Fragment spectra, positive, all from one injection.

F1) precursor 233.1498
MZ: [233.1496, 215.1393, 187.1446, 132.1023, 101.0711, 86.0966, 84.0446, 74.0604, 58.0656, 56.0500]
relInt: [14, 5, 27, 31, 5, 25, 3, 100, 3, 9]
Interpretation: C10H21N2O4+; most likely C10H20N2O4 as [M+H]+. No structure assigned. Likely class: Carboxylic acids and derivatives. Eluted at 0.5 min.
Possible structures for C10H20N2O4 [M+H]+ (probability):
Threonylleucine, CC(C)CC(NC(=O)C(N)C(C)O)C(=O)O 30%
Thr-Ile, CCC(C)C(NC(=O)C(N)C(C)O)C(=O)O 10%
something else 60%
Assigned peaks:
56.0500 = C3H6N+
74.0604 = C3H8NO+
86.0966 = C5H12N+
101.0711 = C4H9N2O+
132.1023 = C6H14NO2+
187.1446 = C9H19N2O2+ (CH2O2 lost)
215.1393 = C10H19N2O3+ (H2O lost)
233.1496 = C10H21N2O4+ precursor

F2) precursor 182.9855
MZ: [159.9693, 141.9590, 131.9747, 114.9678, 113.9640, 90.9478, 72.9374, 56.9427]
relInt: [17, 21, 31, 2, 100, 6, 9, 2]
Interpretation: Likely inorganic or metal-containing ion. Eluted at 0.7 min.

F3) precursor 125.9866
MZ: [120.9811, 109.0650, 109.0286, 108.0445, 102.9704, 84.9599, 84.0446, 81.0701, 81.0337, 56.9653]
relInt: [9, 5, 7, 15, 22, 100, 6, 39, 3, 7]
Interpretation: Likely calcium adduct ion: CaC3H4NO2+. Eluted at 0.8 min.

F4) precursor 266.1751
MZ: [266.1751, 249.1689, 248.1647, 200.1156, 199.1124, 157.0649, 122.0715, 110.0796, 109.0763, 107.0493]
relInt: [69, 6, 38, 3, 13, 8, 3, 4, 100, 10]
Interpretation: Tentative composition C15H24NO3+. Eluted at 0.8 min.

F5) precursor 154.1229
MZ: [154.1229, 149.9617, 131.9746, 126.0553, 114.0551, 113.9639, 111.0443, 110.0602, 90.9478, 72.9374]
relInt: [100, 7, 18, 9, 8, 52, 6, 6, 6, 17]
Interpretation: Tentative composition C9H16NO+. A better scan would help confirm this. Eluted at 0.8 min.

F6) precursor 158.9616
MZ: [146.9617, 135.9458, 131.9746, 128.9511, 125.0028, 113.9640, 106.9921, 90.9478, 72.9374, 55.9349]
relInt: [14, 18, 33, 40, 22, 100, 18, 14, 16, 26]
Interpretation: Likely inorganic or metal-containing ion. Eluted at 0.8 min.

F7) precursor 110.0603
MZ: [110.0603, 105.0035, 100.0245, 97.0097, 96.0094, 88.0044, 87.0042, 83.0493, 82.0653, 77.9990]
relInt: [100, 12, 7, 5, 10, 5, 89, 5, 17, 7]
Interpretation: Tentative composition C6H8NO+. A better scan would help confirm this. Eluted at 0.8 min.

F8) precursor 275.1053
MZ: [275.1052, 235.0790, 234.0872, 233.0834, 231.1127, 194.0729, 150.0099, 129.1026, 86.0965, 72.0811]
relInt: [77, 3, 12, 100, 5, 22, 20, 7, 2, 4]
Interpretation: [M+Na]+ of C10H16N6S; best candidate, uncertain: CN=C(NC#N)NCCSCC1N=CN=C1C. Likely class: Azoles. Eluted at 0.8 min.
Possible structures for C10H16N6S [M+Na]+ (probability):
CN=C(NC#N)NCCSCC1N=CN=C1C 55%
something else 45%
Assigned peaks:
72.0811 = C4H10N+
150.0099 = C4H5N3NaS+
194.0729 = C7H13N3NaS+ (C3H3N3 lost)
233.0834 = C9H14N4NaS+ (CH2N2 lost)
275.1052 = C10H16N6NaS+ precursor

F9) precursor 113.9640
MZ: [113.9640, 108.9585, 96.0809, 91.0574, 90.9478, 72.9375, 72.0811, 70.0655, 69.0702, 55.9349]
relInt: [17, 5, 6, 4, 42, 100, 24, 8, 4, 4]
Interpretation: Likely iron adduct ion: FeC2H4NO+. Eluted at 0.8 min.

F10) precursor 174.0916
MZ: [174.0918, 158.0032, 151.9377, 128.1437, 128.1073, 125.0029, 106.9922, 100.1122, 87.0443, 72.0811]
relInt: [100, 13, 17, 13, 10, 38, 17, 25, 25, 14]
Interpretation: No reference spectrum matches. No confident formula. Small ions: 100.1122 C6H14N+. Eluted at 0.9 min.

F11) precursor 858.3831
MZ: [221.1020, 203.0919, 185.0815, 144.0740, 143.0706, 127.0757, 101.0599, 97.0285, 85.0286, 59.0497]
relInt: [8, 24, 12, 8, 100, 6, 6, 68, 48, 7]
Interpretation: Tentative composition C33H64NO24+. Eluted at 0.9 min.
Assigned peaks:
59.0497 = C3H7O+
85.0286 = C4H5O2+
97.0285 = C5H5O2+
101.0599 = C5H9O2+
127.0757 = C7H11O2+
143.0706 = C7H11O3+
185.0815 = C9H13O4+
203.0919 = C9H15O5+
221.1020 = C9H17O6+

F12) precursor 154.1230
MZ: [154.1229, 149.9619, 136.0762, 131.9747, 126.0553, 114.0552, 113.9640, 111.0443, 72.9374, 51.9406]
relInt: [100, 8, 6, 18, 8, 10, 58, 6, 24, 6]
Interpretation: Tentative composition C9H16NO+. A better scan would help confirm this. Eluted at 1.0 min.

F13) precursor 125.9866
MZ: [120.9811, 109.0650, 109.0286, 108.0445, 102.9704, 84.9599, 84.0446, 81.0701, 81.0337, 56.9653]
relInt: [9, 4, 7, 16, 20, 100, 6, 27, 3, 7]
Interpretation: Likely calcium adduct ion: CaC3H4NO2+. Eluted at 1.0 min.

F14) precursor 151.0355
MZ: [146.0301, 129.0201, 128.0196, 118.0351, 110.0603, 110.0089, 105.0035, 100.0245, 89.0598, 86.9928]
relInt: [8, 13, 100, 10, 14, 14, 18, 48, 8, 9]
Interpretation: Likely magnesium adduct ion: MgC5H7N2O2+. Eluted at 1.0 min.

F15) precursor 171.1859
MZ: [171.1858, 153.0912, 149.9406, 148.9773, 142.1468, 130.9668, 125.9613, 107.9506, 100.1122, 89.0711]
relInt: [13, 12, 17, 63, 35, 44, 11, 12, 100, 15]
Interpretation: The ion is C10H23N2+. A better scan would help confirm this. Some main peaks are unassigned, so the spectrum may be mixed. Eluted at 1.0 min.

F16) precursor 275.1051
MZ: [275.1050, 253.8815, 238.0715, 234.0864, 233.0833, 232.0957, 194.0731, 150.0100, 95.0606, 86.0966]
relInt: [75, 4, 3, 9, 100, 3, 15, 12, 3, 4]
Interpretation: [M+Na]+ of C10H16N6S; best candidate, uncertain: CN=C(NC#N)NCCSCC1N=CN=C1C. Likely class: Azoles. Eluted at 1.0 min.
Possible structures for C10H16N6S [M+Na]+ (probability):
CN=C(NC#N)NCCSCC1N=CN=C1C 55%
something else 45%
Assigned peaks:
86.0966 = C5H12N+
150.0100 = C4H5N3NaS+
194.0731 = C7H13N3NaS+ (C3H3N3 lost)
233.0833 = C9H14N4NaS+ (CH2N2 lost)
275.1050 = C10H16N6NaS+ precursor

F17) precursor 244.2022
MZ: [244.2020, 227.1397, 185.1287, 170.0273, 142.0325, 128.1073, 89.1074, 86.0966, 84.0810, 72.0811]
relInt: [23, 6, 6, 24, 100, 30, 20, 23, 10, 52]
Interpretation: Tentative composition C12H26N3O2+. Likely class: Carboxylic acids and derivatives. Eluted at 1.0 min.
Assigned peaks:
72.0811 = C4H10N+
84.0810 = C5H10N+
86.0966 = C5H12N+
89.1074 = C4H13N2+
128.1073 = C7H14NO+
185.1287 = C9H17N2O2+ (C3H9N lost)
244.2020 = C12H26N3O2+ precursor

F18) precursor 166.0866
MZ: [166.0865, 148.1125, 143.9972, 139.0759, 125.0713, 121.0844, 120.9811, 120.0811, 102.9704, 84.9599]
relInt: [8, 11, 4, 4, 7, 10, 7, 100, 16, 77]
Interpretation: Likely Phenylalanine, NC(Cc1ccccc1)C(=O)O (C9H11NO2, [M+H]+). Some main peaks are unassigned, so the spectrum may be mixed. Eluted at 1.0 min.

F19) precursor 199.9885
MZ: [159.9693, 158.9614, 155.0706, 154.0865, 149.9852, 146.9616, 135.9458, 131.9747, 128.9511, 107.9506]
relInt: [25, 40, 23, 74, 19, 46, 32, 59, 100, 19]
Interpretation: Likely inorganic or metal-containing ion. Eluted at 1.0 min.

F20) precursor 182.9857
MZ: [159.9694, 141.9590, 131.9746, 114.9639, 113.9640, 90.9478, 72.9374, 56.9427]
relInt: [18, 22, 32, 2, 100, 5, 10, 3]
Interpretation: Likely inorganic or metal-containing ion. Eluted at 1.1 min.

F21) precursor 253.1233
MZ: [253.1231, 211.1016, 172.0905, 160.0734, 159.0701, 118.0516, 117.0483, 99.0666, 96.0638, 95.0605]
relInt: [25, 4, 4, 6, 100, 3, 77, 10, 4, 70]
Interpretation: [M+H]+ of C10H16N6S; best candidate, uncertain: CN=C(NC#N)NCCSCC1N=CN=C1C. Likely class: Azoles. Eluted at 1.2 min.
Possible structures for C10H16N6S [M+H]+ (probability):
CN=C(NC#N)NCCSCC1N=CN=C1C 56%
CN=C(NC#N)NCCSCCc1cnc[nH]1 5%
something else 39%
Assigned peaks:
95.0605 = C5H7N2+
117.0483 = C4H9N2S+
159.0701 = C5H11N4S+ (C5H6N2 lost)
211.1016 = C9H15N4S+ (CH2N2 lost)
253.1231 = C10H17N6S+ precursor

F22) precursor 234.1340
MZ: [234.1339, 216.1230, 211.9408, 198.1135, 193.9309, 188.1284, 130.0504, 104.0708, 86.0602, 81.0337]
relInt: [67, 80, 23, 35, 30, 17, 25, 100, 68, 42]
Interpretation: Tentatively Hopantenic acid, CC(C)(CO)C(O)C(=O)NCCCC(=O)O or a related isomer (C10H19NO5, [M+H]+). Eluted at 1.2 min.
Possible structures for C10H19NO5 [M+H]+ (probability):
Hopantenic acid, CC(C)(CO)C(O)C(=O)NCCCC(=O)O 33%
CC(CNC(=O)C(O)C(C)(C)CO)C(=O)O 29%
CC(CC(=O)O)NC(=O)C(O)C(C)(C)CO 3%
something else 35%
Assigned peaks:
81.0337 = C5H5O+
86.0602 = C4H8NO+
104.0708 = C4H10NO2+
130.0504 = C5H8NO3+
188.1284 = C9H18NO3+ (CH2O2 lost)
198.1135 = C10H16NO3+ (2 H2O lost)
216.1230 = C10H18NO4+ (H2O lost)
234.1339 = C10H20NO5+ precursor

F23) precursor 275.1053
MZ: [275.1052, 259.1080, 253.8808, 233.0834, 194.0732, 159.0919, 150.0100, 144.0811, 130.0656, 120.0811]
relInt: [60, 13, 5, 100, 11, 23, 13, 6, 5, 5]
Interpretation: [M+Na]+ of C10H16N6S; best candidate, uncertain: CN=C(NC#N)NCCSCC1N=CN=C1C. Likely class: Azoles. Eluted at 1.2 min.
Possible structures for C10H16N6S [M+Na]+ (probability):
CN=C(NC#N)NCCSCC1N=CN=C1C 51%
something else 49%
Assigned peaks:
150.0100 = C4H5N3NaS+
194.0732 = C7H13N3NaS+ (C3H3N3 lost)
233.0834 = C9H14N4NaS+ (CH2N2 lost)
275.1052 = C10H16N6NaS+ precursor

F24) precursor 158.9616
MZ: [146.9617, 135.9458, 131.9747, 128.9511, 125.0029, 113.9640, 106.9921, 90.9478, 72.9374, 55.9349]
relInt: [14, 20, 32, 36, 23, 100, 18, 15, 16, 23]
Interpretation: Likely inorganic or metal-containing ion. Eluted at 1.2 min.

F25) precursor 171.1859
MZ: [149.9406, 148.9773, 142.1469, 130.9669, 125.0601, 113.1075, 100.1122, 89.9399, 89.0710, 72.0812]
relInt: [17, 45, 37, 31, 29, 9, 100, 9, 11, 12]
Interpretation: C10H23N2+; most likely C10H22N2 as [M+H]+. No structure assigned. Eluted at 1.2 min.
Possible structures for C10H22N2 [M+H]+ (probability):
N,N,N',N'-tetraethylethene-1,2-diamine, CCN(C=CN(CC)CC)CC 17%
something else 83%
Assigned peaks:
72.0812 = C4H10N+ (C6H13N lost)
100.1122 = C6H14N+ (C4H9N lost)
113.1075 = C6H13N2+ (C4H10 lost)

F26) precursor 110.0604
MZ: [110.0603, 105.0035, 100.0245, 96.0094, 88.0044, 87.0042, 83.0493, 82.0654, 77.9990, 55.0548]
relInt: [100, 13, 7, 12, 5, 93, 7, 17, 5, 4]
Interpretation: The ion is C6H8NO+. A better scan would help confirm this. Some main peaks are unassigned, so the spectrum may be mixed. Eluted at 1.2 min.

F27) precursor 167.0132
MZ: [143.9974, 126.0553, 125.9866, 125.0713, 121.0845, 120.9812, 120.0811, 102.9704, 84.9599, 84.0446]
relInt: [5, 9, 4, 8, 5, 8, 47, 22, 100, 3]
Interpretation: Likely calcium adduct ion: CaC5H7N2O2+. Eluted at 1.2 min.

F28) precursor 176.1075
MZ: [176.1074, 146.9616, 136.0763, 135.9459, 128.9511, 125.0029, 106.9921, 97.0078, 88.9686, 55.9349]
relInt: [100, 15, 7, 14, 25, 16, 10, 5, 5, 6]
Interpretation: The ion is C11H14NO+. A better scan would help confirm this. Eluted at 1.2 min.

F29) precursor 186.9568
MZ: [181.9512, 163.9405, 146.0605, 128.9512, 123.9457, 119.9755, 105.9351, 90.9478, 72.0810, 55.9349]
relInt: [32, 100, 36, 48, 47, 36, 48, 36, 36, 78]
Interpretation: Likely inorganic or metal-containing ion. Eluted at 1.2 min.

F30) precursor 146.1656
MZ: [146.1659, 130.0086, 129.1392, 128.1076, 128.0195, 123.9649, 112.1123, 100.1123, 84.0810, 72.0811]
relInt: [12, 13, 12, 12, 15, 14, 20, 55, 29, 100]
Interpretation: Likely spermidine, NCCCCNCCCN (C7H19N3, [M+H]+). Likely class: Organonitrogen compounds. Eluted at 1.2 min.
Possible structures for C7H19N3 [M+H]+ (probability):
spermidine, NCCCCNCCCN 73%
something else 27%
Assigned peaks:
72.0811 = C4H10N+ from *CCCCN
100.1123 = C6H14N+ (CH6N2 lost)
129.1392 = C7H17N2+ (NH3 lost)
146.1659 = C7H20N3+ precursor

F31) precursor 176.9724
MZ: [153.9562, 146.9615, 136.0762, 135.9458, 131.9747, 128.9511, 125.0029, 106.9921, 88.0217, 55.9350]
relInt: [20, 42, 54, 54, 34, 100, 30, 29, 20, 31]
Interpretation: Likely inorganic or metal-containing ion. Eluted at 1.3 min.

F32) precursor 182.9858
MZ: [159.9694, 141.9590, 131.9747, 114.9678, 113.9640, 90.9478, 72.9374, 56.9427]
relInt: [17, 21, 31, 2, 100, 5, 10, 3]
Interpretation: Likely inorganic or metal-containing ion. Eluted at 1.3 min.

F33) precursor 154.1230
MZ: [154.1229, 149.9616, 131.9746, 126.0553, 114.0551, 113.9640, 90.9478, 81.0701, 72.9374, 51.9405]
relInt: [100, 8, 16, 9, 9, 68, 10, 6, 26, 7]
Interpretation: Tentative composition C9H16NO+. A better scan would help confirm this. Eluted at 1.3 min.

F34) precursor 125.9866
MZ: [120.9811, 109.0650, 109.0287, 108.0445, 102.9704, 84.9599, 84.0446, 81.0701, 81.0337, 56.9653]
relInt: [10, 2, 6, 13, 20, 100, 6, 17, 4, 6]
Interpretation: Likely calcium adduct ion: CaC3H4NO2+. Eluted at 1.3 min.

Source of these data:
Sample origin: Homo sapiens
Acquired on: Q Exactive
Preparation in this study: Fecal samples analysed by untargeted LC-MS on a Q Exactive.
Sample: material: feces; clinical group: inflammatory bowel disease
Project: IBD Stool Samples Metabolomics
